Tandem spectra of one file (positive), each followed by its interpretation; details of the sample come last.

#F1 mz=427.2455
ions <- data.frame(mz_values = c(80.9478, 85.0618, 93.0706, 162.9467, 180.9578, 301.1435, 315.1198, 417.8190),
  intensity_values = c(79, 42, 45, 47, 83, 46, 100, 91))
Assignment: The ion is C24H36NaO5+. This scan alone may not settle the call. The spectrum may be mixed. RT = 15.9 min Energy setting: 32.

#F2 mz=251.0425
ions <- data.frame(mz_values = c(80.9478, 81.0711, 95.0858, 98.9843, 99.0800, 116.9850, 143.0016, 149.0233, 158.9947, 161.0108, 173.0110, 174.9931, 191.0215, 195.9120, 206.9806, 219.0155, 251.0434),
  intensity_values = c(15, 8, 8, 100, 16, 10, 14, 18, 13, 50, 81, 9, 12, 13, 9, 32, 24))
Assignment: Likely metal adduct ion. (p = 0.53) The spectrum may be mixed. RT = 15.9 min Energy setting: 32.

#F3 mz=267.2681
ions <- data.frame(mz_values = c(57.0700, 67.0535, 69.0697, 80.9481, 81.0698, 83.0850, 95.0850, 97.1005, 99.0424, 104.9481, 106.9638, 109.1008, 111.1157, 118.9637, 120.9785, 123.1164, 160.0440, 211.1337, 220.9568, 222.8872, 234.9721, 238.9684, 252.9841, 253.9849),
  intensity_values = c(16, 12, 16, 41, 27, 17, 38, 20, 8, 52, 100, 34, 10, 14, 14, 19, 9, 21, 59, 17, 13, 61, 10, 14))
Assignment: Tentative composition C18H35O+. Some main peaks are unassigned, so the spectrum may be mixed. The spectrum may be mixed. RT = 15.9 min Energy setting: 32.

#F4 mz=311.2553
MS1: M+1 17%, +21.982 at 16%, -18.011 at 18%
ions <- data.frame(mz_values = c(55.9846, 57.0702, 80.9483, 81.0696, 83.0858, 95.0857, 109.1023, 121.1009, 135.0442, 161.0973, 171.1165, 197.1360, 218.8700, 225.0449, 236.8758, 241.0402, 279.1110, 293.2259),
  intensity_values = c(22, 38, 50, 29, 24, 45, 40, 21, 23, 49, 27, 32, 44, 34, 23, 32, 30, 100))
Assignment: Small ions: 95.0857 C7H11+, 83.0858 C6H11+, 81.0696 C6H9+, 57.0702 C4H9+. RT = 16.0 min Energy setting: 32.

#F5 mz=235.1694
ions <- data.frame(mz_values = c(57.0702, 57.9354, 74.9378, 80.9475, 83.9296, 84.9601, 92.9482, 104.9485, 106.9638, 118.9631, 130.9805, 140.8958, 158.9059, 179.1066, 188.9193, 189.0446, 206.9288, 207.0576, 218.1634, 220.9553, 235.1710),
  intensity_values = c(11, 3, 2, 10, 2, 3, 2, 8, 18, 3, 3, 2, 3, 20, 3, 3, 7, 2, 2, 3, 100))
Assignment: Mass differences fit C4H8 to 179.1066. Small ions: 57.0702 C4H9+. The spectrum may be mixed. RT = 15.9 min Energy setting: 32.

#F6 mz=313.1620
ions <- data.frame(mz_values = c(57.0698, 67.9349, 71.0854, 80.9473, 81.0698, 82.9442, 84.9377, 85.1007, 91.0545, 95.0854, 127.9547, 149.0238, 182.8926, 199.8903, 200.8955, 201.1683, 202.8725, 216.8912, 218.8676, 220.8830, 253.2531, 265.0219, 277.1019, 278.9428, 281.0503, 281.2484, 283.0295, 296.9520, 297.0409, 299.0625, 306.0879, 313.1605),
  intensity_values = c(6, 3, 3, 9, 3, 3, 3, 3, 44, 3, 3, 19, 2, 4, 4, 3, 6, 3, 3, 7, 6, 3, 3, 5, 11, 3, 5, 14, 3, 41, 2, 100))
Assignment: Small ions: 95.0854 C7H11+, 91.0545 C7H7+, 85.1007 C6H13+, 81.0698 C6H9+, 71.0854 C5H11+, 57.0698 C4H9+. The spectrum may be mixed. RT = 15.9 min Energy setting: 32.

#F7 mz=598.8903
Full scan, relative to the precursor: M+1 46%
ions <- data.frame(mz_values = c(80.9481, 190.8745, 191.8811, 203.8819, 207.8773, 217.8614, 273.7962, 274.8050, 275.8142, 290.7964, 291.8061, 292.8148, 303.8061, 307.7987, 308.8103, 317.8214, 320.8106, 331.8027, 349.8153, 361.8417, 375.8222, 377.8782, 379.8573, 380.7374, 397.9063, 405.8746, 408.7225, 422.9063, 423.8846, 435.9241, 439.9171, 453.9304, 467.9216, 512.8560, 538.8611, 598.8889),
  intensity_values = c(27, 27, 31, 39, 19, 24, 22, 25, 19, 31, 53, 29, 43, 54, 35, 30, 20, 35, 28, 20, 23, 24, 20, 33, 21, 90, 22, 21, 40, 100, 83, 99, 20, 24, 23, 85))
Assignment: Likely inorganic or metal-containing ion. (p = 0.80). RT = 15.9 min Energy setting: 32.

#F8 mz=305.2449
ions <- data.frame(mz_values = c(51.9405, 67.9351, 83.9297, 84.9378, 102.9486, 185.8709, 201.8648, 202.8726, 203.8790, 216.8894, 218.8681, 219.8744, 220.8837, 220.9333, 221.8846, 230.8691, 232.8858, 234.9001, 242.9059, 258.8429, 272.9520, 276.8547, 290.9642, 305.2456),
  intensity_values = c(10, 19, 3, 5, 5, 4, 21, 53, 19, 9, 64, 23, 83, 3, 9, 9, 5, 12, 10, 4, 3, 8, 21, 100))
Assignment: The ion is C18H34NaO2+. Another ion of the same compound would help confirm this. Some main peaks are unassigned, so the spectrum may be mixed. The spectrum may be mixed. RT = 15.9 min Energy setting: 32.

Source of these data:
Species: Homo sapiens
Mass spectrometer: Thermo Q Exactive HF-X Orbitrap
This injection: clinical group: normal semen quality; material: seminal plasma; birth outcome: Live birth; chromatography: Reversed phase; Acquity UPLC HSS T3 C18 (100 x 2.1mm, 1.8um); seminal quality: NSQ
Study: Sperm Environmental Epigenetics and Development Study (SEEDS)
